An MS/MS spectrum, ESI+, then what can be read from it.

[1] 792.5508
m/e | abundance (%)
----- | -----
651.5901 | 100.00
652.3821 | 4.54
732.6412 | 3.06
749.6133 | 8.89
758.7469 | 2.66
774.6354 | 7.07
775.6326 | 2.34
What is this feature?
Ion formula probably C45H79NO8P+. This scan alone may not settle the call. Elutes at 5350 s.

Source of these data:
Species: Mus musculus
Mass spectrometer: LTQ Orbitrap Velos
Method: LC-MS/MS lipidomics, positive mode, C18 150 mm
Extract: MPLEx chloroform/methanol, lipid phase
Strain: C57BL/6J
Treatment: West Nile virus E218A mutant
Material: brain cortex
Time: 6 days
Title: Mouse cortex lipidome response to West Nile Virus
